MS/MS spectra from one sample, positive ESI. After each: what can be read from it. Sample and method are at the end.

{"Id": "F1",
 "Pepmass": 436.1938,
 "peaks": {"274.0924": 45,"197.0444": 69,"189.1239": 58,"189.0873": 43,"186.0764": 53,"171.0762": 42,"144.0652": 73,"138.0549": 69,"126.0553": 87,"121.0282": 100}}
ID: Unassigned. tR 27 s.

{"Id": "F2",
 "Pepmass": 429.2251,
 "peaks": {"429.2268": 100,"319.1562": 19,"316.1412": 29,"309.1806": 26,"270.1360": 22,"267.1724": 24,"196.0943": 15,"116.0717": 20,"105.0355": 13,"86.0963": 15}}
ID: Precursor loses C6H10O5 to 267.1724. Low-mass fragments fit 116.0717 C5H10NO2+, 86.0963 C5H12N+. Often a marker: 86.0963 (leucine or isoleucine immonium); isomers are possible. tR 146 s.

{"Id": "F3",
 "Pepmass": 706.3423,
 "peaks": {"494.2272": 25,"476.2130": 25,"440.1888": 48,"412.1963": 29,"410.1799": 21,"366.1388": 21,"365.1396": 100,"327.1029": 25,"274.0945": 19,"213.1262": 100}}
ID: Candidate ion formulas, none certain: C36H52NO13+ 0.17. tR 148 s.

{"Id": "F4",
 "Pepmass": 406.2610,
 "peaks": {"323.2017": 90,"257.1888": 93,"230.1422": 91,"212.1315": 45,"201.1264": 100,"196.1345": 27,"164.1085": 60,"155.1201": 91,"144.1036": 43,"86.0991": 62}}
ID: Not annotated. tR 164 s.

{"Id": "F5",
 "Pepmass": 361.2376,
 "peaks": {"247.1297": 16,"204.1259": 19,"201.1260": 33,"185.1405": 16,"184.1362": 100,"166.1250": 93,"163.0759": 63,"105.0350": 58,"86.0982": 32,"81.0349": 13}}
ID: Likely formula C17H32N2O6 ([M+H]+, ion C17H33N2O6+). tR 166 s.
Assigned peaks: 81.0349 C5H5O+; 86.0982 C5H12N+; 105.0350 C7H5O+; 163.0759 C10H11O2+ loss of C7H22N2O4; 247.1297 C10H19N2O5+ loss of C7H14O

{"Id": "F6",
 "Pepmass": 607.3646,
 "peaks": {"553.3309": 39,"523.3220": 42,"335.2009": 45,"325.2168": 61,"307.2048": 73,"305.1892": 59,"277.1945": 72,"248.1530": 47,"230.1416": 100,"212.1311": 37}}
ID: Precursor loses 3 H2O to 553.3309. Candidate ion formulas, none certain: C38H47N4O3+ 0.09. tR 170 s.

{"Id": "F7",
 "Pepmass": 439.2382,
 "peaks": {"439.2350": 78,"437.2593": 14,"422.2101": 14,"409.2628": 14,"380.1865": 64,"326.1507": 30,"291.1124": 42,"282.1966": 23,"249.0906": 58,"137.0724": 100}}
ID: Precursor loses NH3 to 422.2101. Candidate ion formulas, none certain: C21H35N4O4S+ 0.44; C24H31N4O4+ 0.11. tR 174 s.

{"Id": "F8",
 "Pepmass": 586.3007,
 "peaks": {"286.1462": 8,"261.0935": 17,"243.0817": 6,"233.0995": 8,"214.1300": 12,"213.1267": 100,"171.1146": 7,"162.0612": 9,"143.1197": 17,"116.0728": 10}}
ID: Low-mass fragments fit 143.1197 C7H15N2O+. tR 182 s.

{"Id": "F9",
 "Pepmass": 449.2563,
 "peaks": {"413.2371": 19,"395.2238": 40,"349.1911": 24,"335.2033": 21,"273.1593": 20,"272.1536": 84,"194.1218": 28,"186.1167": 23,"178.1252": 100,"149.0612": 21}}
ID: Precursor loses 2 H2O to 413.2371, 3 H2O to 395.2238. tR 189 s.

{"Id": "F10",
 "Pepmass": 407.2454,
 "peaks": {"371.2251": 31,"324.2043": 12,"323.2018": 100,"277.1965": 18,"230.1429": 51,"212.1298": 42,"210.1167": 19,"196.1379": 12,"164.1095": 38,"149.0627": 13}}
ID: Precursor loses 2 H2O to 371.2251. tR 203 s.

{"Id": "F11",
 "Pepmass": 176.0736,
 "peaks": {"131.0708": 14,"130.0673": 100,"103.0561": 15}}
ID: Precursor loses CH2O2 to 130.0673. Candidate ion formulas, none certain: C7H14NO2S+ 0.70. Top candidate: [M+H]+ of C7H13NO2S. Assuming C7H14NO2S+: assigned ions: 130.0673 C6H12NS+, 103.0561 C5H11S+. tR 206 s.

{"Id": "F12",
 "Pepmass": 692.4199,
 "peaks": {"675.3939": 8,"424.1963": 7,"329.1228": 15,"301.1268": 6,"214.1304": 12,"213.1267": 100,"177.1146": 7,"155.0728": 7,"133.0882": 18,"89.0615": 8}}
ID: Low-mass fragments fit 89.0615 C4H9O2+. tR 207 s.

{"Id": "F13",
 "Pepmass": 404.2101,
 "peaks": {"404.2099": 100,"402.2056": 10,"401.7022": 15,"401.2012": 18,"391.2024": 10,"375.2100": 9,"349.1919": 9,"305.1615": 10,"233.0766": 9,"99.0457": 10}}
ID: Unknown. tR 215 s.

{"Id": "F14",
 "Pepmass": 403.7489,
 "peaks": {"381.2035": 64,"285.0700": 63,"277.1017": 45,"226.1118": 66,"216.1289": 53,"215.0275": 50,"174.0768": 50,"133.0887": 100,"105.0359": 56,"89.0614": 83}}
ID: Low-mass fragments fit 89.0614 C4H9O2+. Often a marker: 89.0614 (polyethylene glycol unit); isomers are possible. tR 221 s.

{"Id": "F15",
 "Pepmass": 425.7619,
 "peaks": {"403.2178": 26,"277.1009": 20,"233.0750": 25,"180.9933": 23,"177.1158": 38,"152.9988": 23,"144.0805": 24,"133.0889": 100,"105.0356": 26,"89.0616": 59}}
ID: Low-mass fragments fit 89.0616 C4H9O2+. Often a marker: 89.0616 (polyethylene glycol unit); isomers are possible. tR 225 s.

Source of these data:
Source: Homo sapiens
Acquired on: maXis
Preparation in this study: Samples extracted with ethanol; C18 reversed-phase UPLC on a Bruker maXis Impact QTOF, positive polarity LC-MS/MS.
Sample: clinical group: healthy late preterm infant; material: feces; method: C18 RP-UPLC maXis Impact positive mode
Keywords: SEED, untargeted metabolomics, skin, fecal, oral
